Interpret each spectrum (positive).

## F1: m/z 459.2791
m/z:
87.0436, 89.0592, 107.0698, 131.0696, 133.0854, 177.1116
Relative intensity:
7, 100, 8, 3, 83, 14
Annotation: [M+H]+ of C20H42O11, probably decaethylene glycol, OCCOCCOCCOCCOCCOCCOCCOCCOCCOCCO. Likely class: Organooxygen compounds. Observed at 218 s.
Possible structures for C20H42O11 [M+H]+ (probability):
decaethylene glycol, OCCOCCOCCOCCOCCOCCOCCOCCOCCOCCO, p=72%
not listed, p=28%
Fragment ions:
177.1116: C8H17O4+
133.0854: C6H13O3+
107.0698: C4H11O3+
89.0592: C4H9O2+
87.0436: C4H7O2+

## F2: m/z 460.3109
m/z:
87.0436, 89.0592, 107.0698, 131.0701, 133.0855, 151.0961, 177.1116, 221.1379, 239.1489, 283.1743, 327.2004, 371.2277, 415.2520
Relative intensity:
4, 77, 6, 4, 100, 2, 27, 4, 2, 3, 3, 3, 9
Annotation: Tentatively PEG-10EO, CCOCCOCCOCCOCCOCCOCCOCCOCCOCCO (C20H42O10, [M+NH4]+). Likely class: Organooxygen compounds. Observed at 203 s.
Possible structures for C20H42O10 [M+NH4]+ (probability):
PEG-10EO, CCOCCOCCOCCOCCOCCOCCOCCOCCOCCO, p=54%
not listed, p=46%
Fragment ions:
415.2520: C18H39O10+ loss of C2H7N
177.1116: C8H17O4+
133.0855: C6H13O3+
107.0698: C4H11O3+
89.0592: C4H9O2+

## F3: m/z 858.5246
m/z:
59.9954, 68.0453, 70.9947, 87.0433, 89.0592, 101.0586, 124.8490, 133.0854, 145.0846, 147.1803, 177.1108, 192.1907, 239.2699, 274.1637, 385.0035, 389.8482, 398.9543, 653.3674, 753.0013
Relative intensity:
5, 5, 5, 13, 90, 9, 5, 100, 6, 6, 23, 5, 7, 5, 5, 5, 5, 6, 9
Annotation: Ion formula probably C37H80NO20+. Observed at 270 s.
Fragment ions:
274.1637: C13H24NO5+
177.1108: C8H17O4+
145.0846: C7H13O3+
133.0854: C6H13O3+
101.0586: C5H9O2+
89.0592: C4H9O2+
87.0433: C4H7O2+

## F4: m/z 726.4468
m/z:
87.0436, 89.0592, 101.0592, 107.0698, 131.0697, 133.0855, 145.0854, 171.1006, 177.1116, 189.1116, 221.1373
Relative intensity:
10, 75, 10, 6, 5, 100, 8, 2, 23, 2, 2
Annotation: Ion C31H68NO17+, likely [M+NH4]+ of C31H64O17; structure open. Observed at 250 s.
Possible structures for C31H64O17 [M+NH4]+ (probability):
OCCOCCOCCOCCOCCOCCOCCOCC(O)COCCOCCOCCOCCOCCOCCOCCO (in silico), p=7%
OCCOCCOCCOCCOCCOCCOCCOCCOCC(O)COCCOCCOCCOCCOCCOCCO (in silico), p=3%
not listed, p=90%
Fragment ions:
177.1116: C8H17O4+
145.0854: C7H13O3+
133.0855: C6H13O3+
131.0697: C6H11O3+
107.0698: C4H11O3+
101.0592: C5H9O2+
89.0592: C4H9O2+
87.0436: C4H7O2+

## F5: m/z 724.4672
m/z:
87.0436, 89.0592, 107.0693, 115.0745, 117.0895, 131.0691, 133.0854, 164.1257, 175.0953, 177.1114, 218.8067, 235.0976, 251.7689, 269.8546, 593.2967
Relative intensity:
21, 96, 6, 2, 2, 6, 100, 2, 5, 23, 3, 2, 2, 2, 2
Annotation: Ion formula probably C32H70NO16+. Observed at 266 s.
Possible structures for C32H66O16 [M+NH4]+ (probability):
OCCOCCOCCOCCOCCOCCOCCOCCCCOCCOCCOCCOCCOCCOCCOCCO (in silico), p=11%
CCOCCOCCOCCOCCOCCOCCOCCOCCOCCOCCOCCOCCOCCOCCOCCO, p=4%
not listed, p=85%
Fragment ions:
177.1114: C8H17O4+
175.0953: C8H15O4+
133.0854: C6H13O3+
131.0691: C6H11O3+
107.0693: C4H11O3+
89.0592: C4H9O2+
87.0436: C4H7O2+

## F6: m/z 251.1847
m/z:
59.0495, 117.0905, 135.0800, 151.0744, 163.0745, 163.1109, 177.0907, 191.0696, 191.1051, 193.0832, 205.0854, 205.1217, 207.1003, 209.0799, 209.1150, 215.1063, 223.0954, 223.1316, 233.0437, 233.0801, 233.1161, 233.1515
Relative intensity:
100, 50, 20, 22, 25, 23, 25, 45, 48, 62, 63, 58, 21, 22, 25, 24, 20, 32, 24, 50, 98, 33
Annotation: Ion C12H27O5+, likely [M+H]+ of C12H26O5; structure open. Observed at 246 s.

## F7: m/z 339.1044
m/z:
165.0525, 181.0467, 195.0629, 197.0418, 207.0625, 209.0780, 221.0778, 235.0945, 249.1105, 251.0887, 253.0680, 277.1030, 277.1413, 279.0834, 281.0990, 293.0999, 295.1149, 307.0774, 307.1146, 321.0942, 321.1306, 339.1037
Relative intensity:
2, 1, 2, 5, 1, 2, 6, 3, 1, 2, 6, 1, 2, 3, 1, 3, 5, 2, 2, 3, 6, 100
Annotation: Ion C14H20NaO8+, likely [M+Na]+ of C14H20O8; structure open. Observed at 219 s.
Fragment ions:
339.1037: precursor
321.0942: C14H18NaO7+ loss of H2O
307.0774: C13H16NaO7+ loss of CH4O
295.1149: C13H20NaO6+ loss of CO2
281.0990: C12H18NaO6+ loss of C2H2O2
279.0834: C12H16NaO6+ loss of C2H4O2
277.1030: C13H18NaO5+ loss of CH2O3
253.0680: C10H14NaO6+ loss of C4H6O2
251.0887: C11H16NaO5+ loss of C3H4O3
235.0945: C13H15O4+ loss of CH5NaO4
221.0778: C10H14NaO4+ loss of C4H6O4
209.0780: C9H14NaO4+ loss of C5H6O4
207.0625: C9H12NaO4+ loss of C5H8O4
197.0418: C7H10NaO5+ loss of C7H10O3
195.0629: C8H12NaO4+ loss of C6H8O4
181.0467: C7H10NaO4+ loss of C7H10O4
165.0525: C7H10NaO3+ loss of C7H10O5

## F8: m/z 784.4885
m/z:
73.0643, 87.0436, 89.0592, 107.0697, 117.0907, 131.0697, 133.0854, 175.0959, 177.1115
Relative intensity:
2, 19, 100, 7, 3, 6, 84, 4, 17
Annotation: [M+NH4]+ of C34H70O18, probably HO-PEG17-OH, OCCOCCOCCOCCOCCOCCOCCOCCOCCOCCOCCOCCOCCOCCOCCOCCOCCO. Observed at 278 s.
Possible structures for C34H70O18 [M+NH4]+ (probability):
HO-PEG17-OH, OCCOCCOCCOCCOCCOCCOCCOCCOCCOCCOCCOCCOCCOCCOCCOCCOCCO, p=87%
not listed, p=13%
Fragment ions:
177.1115: C8H17O4+
133.0854: C6H13O3+
131.0697: C6H11O3+
107.0697: C4H11O3+
89.0592: C4H9O2+
87.0436: C4H7O2+

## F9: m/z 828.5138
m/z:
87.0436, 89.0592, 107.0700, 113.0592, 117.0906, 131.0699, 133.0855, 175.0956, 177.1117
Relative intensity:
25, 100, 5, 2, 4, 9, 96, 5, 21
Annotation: [M+NH4]+ of C36H74O19, probably OCCOCCOCCOCCOCCOCCOCCOCCOCCOCCOCCOCCOCCOCCOCCOCCOCCOCCO. Observed at 285 s.
Possible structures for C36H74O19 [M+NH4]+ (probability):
OCCOCCOCCOCCOCCOCCOCCOCCOCCOCCOCCOCCOCCOCCOCCOCCOCCOCCO, p=70%
not listed, p=30%
Fragment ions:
177.1117: C8H17O4+
175.0956: C8H15O4+
133.0855: C6H13O3+
131.0699: C6H11O3+
107.0700: C4H11O3+
89.0592: C4H9O2+
87.0436: C4H7O2+

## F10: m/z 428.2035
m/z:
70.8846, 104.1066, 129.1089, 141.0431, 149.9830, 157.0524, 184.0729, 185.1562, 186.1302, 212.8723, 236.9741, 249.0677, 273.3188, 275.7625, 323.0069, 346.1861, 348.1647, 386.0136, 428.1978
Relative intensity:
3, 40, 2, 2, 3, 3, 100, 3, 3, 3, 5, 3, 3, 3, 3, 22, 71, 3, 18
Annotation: Likely the lipid LPC 9:1;O2 (C17H34NO9P, [M+H]+). A better scan would help confirm this. Observed at 212 s.
Fragment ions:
428.1978: precursor
184.0729: C5H15NO4P+
104.1066: C5H14NO+

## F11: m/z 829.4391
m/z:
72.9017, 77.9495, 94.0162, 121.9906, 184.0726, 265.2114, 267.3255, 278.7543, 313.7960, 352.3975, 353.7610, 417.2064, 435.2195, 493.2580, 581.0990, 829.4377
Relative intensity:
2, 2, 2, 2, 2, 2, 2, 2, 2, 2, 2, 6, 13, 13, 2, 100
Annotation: Tentatively Cellulose hydroxyethylate, CC(O)COCC1OC(OC2C(COCC(C)O)OC(OCC(C)O)C(OCC(C)O)C2OCC(C)O)C(OCC(C)O)C(OCC(C)O)C1OCC(C)O or a related isomer (C36H70O19, [M+Na]+). Observed at 275 s.
Possible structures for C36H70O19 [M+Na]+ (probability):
Cellulose hydroxyethylate, CC(O)COCC1OC(OC2C(COCC(C)O)OC(OCC(C)O)C(OCC(C)O)C2OCC(C)O)C(OCC(C)O)C(OCC(C)O)C1OCC(C)O, p=66%
not listed, p=34%
Fragment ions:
829.4377: precursor
493.2580: C21H42NaO11+
417.2064: C18H34NaO9+
184.0726: C9H12O4+•

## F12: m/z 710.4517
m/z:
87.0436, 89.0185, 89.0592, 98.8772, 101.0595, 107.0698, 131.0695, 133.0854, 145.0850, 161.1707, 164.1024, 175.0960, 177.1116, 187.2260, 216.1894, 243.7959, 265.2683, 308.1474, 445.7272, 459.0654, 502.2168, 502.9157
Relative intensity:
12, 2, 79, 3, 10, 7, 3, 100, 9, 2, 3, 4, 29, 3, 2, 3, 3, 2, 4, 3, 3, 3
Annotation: Ion C31H68NO16+, likely [M+NH4]+ of C31H64O16; structure open. Observed at 244 s.
Possible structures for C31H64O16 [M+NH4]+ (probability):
COCCOCCOCCOCCOCCOCCOCCOCCOCCOCCOCCOCCOCCOCCOCCO, p=15%
OCCOCCOCCOCCOCCOCCOCCCOCCOCCOCCOCCOCCOCCOCCOCCO (in silico), p=3%
CC(COCCOCCOCCOCCOCCOCCOCCO)OCCOCCOCCOCCOCCOCCOCCO (in silico), p=3%
OCCOCCOCCOCCOCCOCCOCCOCCCOCCOCCOCCOCCOCCOCCOCCO (in silico), p=3%
not listed, p=76%
Fragment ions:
177.1116: C8H17O4+
175.0960: C8H15O4+
145.0850: C7H13O3+
133.0854: C6H13O3+
107.0698: C4H11O3+
101.0595: C5H9O2+
89.0592: C4H9O2+
87.0436: C4H7O2+

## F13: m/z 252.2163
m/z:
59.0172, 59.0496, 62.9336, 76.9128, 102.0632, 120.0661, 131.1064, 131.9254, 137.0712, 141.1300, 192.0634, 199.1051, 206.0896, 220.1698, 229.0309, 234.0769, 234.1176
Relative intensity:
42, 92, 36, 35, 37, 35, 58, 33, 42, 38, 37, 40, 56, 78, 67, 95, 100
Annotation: Ion formula probably C12H30NO4+. A better scan would help confirm this. Observed at 253 s.

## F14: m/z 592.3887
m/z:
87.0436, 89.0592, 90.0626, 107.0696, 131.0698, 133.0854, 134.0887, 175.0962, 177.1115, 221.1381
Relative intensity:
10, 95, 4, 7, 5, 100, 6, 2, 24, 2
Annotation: Ion C26H58NO13+, likely [M+NH4]+ of C26H54O13; structure open. Observed at 240 s.
Possible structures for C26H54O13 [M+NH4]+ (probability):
CCOCCOCCOCCOCCOCCOCCOCCOCCOCCOCCOCCOCCO, p=43%
OCCOCCOCCOCCOCCOCCCCOCCOCCOCCOCCOCCOCCO, p=5%
not listed, p=52%
Fragment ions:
177.1115: C8H17O4+
133.0854: C6H13O3+
131.0698: C6H11O3+
107.0696: C4H11O3+
89.0592: C4H9O2+
87.0436: C4H7O2+

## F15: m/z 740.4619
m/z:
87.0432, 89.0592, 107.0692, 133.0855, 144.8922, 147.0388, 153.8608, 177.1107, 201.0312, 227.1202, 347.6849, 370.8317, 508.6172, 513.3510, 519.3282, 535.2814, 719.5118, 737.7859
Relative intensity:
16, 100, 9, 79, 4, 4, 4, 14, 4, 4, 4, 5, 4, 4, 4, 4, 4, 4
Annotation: [M+NH4]+ of C32H66O17, probably HO-PEG16-OH, OCCOCCOCCOCCOCCOCCOCCOCCOCCOCCOCCOCCOCCOCCOCCOCCO. Observed at 271 s.
Possible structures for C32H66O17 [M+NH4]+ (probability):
HO-PEG16-OH, OCCOCCOCCOCCOCCOCCOCCOCCOCCOCCOCCOCCOCCOCCOCCOCCO, p=82%
not listed, p=18%
Fragment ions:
177.1107: C8H17O4+
133.0855: C6H13O3+
107.0692: C4H11O3+
89.0592: C4H9O2+
87.0432: C4H7O2+

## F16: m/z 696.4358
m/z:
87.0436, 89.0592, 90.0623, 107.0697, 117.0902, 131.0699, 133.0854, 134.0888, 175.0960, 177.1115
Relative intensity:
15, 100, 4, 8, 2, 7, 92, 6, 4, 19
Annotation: [M+NH4]+ of C30H62O16, probably HO-PEG15-OH, OCCOCCOCCOCCOCCOCCOCCOCCOCCOCCOCCOCCOCCOCCOCCO. Observed at 262 s.
Possible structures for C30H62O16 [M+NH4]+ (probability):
HO-PEG15-OH, OCCOCCOCCOCCOCCOCCOCCOCCOCCOCCOCCOCCOCCOCCOCCO, p=89%
not listed, p=11%
Fragment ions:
177.1115: C8H17O4+
133.0854: C6H13O3+
131.0699: C6H11O3+
107.0697: C4H11O3+
89.0592: C4H9O2+
87.0436: C4H7O2+

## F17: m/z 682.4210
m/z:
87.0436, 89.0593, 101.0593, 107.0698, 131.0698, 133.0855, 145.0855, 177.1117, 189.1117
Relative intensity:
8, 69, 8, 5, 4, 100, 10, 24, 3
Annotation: Ion C29H64NO16+, likely [M+NH4]+ of C29H60O16; structure open. Observed at 242 s.
Possible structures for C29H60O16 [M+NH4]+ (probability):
OCCOCCOCCOCCOCCOCCOCCOCC(O)COCCOCCOCCOCCOCCOCCO (in silico), p=9%
COC(O)COCCOCCOCCOCCOCCOCCOCCOCCOCCOCCOCCOCCOCCO, p=5%
OCCOCCOCCOCCOCCOCCOCC(O)CC(O)COCCOCCOCCOCCOCCOCCO (in silico), p=3%
not listed, p=83%
Fragment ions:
177.1117: C8H17O4+
145.0855: C7H13O3+
133.0855: C6H13O3+
131.0698: C6H11O3+
107.0698: C4H11O3+
101.0593: C5H9O2+
89.0593: C4H9O2+
87.0436: C4H7O2+

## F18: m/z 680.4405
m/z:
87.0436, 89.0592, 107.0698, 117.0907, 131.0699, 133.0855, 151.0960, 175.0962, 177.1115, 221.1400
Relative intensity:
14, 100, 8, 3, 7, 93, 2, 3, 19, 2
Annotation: Ion C30H66NO15+, likely [M+NH4]+ of C30H62O15; structure open. Likely class: Organooxygen compounds. Observed at 258 s.
Possible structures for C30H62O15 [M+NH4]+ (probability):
CCOCCOCCOCCOCCOCCOCCOCCOCCOCCOCCOCCOCCOCCOCCO, p=43%
OCCOCCOCCOCCOCCOCCOCCCCOCCOCCOCCOCCOCCOCCOCCO, p=17%
not listed, p=40%
Fragment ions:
177.1115: C8H17O4+
133.0855: C6H13O3+
131.0699: C6H11O3+
107.0698: C4H11O3+
89.0592: C4H9O2+
87.0436: C4H7O2+

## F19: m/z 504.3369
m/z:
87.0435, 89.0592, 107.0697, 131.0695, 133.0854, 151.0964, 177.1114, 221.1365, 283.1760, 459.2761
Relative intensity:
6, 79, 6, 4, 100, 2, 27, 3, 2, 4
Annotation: Tentatively CCOCCOCCOCCOCCOCCOCCOCCOCCOCCOCCO (C22H46O11, [M+NH4]+). Observed at 217 s.
Possible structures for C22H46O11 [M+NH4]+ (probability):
CCOCCOCCOCCOCCOCCOCCOCCOCCOCCOCCO, p=64%
OCCOCCOCCOCCOCCCCOCCOCCOCCOCCOCCO, p=3%
not listed, p=33%
Fragment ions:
177.1114: C8H17O4+
133.0854: C6H13O3+
107.0697: C4H11O3+
89.0592: C4H9O2+
87.0435: C4H7O2+

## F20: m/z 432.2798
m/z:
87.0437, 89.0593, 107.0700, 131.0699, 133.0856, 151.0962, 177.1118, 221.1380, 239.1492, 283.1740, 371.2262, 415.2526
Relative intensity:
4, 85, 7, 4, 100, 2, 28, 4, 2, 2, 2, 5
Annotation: [M+NH4]+ of C18H38O10, probably Nonaethylene glycol, OCCOCCOCCOCCOCCOCCOCCOCCOCCO. Observed at 204 s.
Possible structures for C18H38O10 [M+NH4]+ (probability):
Nonaethylene glycol, OCCOCCOCCOCCOCCOCCOCCOCCOCCO, p=88%
not listed, p=12%
Fragment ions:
415.2526: C18H39O10+ loss of NH3
177.1118: C8H17O4+
133.0856: C6H13O3+
107.0700: C4H11O3+
89.0593: C4H9O2+

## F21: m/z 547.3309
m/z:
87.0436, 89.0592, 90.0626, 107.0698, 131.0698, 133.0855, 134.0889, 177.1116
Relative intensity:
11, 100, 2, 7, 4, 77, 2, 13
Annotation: [M+H]+ of C24H50O13, probably dodecaethylene glycol, OCCOCCOCCOCCOCCOCCOCCOCCOCCOCCOCCOCCO. Observed at 240 s.
Possible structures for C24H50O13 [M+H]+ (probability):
dodecaethylene glycol, OCCOCCOCCOCCOCCOCCOCCOCCOCCOCCOCCOCCO, p=84%
not listed, p=16%
Fragment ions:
177.1116: C8H17O4+
133.0855: C6H13O3+
107.0698: C4H11O3+
89.0592: C4H9O2+
87.0436: C4H7O2+

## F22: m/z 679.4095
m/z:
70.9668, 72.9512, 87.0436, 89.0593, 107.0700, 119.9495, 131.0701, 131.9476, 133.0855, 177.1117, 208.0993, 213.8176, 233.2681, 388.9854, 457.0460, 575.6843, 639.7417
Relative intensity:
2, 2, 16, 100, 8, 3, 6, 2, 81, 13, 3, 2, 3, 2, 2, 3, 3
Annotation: [M+H]+ of C30H62O16, probably HO-PEG15-OH, OCCOCCOCCOCCOCCOCCOCCOCCOCCOCCOCCOCCOCCOCCOCCO. Observed at 266 s.
Possible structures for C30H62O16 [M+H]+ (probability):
HO-PEG15-OH, OCCOCCOCCOCCOCCOCCOCCOCCOCCOCCOCCOCCOCCOCCOCCO, p=85%
not listed, p=15%
Fragment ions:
177.1117: C8H17O4+
133.0855: C6H13O3+
131.0701: C6H11O3+
107.0700: C4H11O3+
89.0593: C4H9O2+
87.0436: C4H7O2+

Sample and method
Source given for the study: environmental samples
MS platform: LTQ Orbitrap Elite
This injection: material: sea spray aerosol on filter
Dataset: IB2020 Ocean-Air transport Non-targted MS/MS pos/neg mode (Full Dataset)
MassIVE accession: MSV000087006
